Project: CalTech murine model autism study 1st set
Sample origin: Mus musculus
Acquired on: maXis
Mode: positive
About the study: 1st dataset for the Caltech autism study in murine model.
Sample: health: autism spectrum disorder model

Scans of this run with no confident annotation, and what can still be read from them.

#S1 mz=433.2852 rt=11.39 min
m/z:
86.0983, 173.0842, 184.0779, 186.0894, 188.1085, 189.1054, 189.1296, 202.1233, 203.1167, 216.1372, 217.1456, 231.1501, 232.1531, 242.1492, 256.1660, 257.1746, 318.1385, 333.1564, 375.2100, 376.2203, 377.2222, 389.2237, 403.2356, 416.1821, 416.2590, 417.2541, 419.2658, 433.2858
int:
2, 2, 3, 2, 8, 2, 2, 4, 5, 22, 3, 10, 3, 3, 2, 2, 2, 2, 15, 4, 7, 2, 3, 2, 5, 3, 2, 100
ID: [M+H]+ of C28H36N2O2; best candidate, uncertain: CCOc1ccc2c(c1)C(C)=CC(C)(C)N2c1cc(OCC)cc2c1NC(C)(C)C=C2C. Estimated probability 0.66.
Ranked candidates for C28H36N2O2 [M+H]+: CCOc1ccc2c(c1)C(C)=CC(C)(C)N2c1cc(OCC)cc2c1NC(C)(C)C=C2C, p=66%; none of these, p=34%

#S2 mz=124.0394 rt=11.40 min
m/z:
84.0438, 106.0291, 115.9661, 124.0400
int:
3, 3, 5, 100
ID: Likely formula C6H5NO2 ([M+H]+, ion C6H6NO2+). Estimated probability 0.75.
Ranked candidates for C6H5NO2 [M+H]+: nicotinic acid, O=C(O)c1cccnc1, p=26%; Picolinic acid, O=C(O)c1ccccn1, p=4%; none of these, p=70%

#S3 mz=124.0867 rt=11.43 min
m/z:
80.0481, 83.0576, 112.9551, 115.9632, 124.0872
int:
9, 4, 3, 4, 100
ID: The ion is C6H10N3+.

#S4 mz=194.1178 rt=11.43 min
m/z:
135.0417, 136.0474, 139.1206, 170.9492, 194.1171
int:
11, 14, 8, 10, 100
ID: Tentative composition C11H16NO2+.

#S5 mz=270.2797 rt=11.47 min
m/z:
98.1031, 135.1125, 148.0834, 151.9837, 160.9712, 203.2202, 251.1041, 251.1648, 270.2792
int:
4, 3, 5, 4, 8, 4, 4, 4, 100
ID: Tentative composition C17H36NO+. This scan alone may not settle the call.

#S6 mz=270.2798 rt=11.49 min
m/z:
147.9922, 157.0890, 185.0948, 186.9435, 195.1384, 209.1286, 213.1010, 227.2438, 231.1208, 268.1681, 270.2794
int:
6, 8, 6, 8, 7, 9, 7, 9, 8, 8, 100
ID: Tentative composition C17H36NO+. This scan alone may not settle the call.

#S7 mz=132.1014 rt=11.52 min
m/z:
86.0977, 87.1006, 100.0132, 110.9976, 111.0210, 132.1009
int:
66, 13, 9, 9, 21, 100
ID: The ion is C6H14NO2+. This scan alone may not settle the call.

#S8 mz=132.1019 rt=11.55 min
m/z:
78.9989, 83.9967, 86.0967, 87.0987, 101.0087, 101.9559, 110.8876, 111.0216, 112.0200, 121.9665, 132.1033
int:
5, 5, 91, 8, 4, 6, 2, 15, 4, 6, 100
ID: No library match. Candidate ion formulas, none certain: C6H14NO2+ (31% of fragment height). Precursor loses CH2O2 to 86.0967.

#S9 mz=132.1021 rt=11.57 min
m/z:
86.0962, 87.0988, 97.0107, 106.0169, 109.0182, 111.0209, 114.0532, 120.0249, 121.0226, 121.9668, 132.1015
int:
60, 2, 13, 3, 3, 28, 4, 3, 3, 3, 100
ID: Tentatively Leucine, CC(C)CC(N)C(=O)O or a related isomer (C6H13NO2, [M+H]+). This scan alone may not settle the call. Estimated probability 0.57.
Ranked candidates for C6H13NO2 [M+H]+: Leucine, CC(C)CC(N)C(=O)O, p=57%; Isoleucine, CCC(C)C(N)C(=O)O, p=8%; none of these, p=35%

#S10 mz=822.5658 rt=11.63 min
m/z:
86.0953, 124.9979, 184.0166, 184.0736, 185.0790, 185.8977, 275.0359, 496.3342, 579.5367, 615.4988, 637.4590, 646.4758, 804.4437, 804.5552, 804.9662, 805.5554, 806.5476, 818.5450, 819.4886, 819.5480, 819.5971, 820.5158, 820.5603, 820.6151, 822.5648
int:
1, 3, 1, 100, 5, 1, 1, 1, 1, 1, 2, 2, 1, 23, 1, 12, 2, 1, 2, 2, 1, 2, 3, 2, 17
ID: Likely the lipid PC 38:6;O (C46H80NO9P, [M+H]+). Estimated probability 0.88.

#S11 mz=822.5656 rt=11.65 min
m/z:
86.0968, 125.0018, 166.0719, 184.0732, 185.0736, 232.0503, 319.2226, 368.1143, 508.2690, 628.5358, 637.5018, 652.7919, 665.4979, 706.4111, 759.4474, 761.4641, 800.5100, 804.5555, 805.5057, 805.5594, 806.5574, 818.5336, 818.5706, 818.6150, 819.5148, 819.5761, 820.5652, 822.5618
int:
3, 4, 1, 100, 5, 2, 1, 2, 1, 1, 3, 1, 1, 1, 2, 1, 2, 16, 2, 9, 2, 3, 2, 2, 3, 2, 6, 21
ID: Likely the lipid PC 38:6;O (C46H80NO9P, [M+H]+). Estimated probability 0.86.

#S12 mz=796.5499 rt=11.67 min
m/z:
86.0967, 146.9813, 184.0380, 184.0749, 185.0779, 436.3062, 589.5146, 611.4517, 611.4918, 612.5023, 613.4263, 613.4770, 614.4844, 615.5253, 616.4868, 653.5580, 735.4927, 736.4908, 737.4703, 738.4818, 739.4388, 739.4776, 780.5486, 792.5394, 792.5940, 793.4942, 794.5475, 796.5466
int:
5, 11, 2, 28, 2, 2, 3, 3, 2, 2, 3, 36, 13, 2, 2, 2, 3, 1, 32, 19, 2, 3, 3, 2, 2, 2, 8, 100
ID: A weak lead: PC 34:2;O, C42H80NO9P, [M+Na]+. Estimated probability 0.60.

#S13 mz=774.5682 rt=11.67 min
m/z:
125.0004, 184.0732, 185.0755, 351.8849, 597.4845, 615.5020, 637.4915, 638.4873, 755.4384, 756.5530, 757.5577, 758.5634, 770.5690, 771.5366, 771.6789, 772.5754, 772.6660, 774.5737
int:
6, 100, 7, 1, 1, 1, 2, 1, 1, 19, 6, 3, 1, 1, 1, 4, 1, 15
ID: Likely formula C42H80NO9P ([M+H]+, ion C42H81NO9P+). Likely class: Glycerophospholipids. Estimated probability 0.96.

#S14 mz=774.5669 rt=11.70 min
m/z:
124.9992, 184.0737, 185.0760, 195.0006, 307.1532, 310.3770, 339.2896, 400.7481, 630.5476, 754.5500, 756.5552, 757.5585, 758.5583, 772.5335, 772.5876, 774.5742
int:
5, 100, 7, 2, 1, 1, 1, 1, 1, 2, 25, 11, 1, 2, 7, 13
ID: Likely formula C42H80NO9P ([M+H]+, ion C42H81NO9P+). Likely class: Glycerophospholipids. This scan alone may not settle the call. Estimated probability 0.86.

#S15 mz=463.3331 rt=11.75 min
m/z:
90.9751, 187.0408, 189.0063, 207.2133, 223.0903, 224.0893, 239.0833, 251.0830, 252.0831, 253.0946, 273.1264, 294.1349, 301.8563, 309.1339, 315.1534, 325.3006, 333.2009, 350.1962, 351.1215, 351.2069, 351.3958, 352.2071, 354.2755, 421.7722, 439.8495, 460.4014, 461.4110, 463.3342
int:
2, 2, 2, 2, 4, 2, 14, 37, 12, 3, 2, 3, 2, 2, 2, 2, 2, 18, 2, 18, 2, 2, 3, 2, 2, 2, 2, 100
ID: Tentatively 1,4-bis(octylamino)anthracene-9,10-dione, CCCCCCCCNc1ccc(NCCCCCCCC)c2c1C(=O)c1ccccc1C2=O or a related isomer (C30H42N2O2, [M+H]+). Likely class: Anthracenes. Estimated probability 0.52.
Ranked candidates for C30H42N2O2 [M+H]+: 1,4-bis(2-ethylhexylamino)anthracene-9,10-dione, CCCCC(CC)CNc1ccc(NCC(CC)CCCC)c2c1C(=O)c1ccccc1C2=O, p=30%; 1,4-bis(octylamino)anthracene-9,10-dione, CCCCCCCCNc1ccc(NCCCCCCCC)c2c1C(=O)c1ccccc1C2=O, p=15%; none of these, p=55%

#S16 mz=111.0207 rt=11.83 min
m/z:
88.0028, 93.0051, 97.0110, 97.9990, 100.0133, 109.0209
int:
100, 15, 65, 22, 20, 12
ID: Tentative composition C2H8O3P+. This scan alone may not settle the call. Much of the strong signal is not assigned to this ion.

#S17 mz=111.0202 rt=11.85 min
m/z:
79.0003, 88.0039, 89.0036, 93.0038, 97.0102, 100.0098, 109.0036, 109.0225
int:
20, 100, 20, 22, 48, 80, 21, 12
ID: Tentative composition C2H8O3P+. This scan alone may not settle the call. Much of the strong signal is not assigned to this ion.

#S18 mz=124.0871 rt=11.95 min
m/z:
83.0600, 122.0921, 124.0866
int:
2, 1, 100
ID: Tentative composition C6H10N3+. This scan alone may not settle the call. Estimated probability 0.89.

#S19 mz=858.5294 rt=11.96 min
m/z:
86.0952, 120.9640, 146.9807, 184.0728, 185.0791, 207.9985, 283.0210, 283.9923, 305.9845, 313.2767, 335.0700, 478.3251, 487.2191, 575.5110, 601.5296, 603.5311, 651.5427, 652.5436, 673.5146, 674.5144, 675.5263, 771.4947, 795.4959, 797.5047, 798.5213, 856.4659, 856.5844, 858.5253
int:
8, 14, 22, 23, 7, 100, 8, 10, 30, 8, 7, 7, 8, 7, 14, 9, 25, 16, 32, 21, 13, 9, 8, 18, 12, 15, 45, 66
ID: Likely the lipid PS 40:6 (C46H78NO10P, [M+Na]+). This ion alone may not settle the call. Estimated probability 0.72.
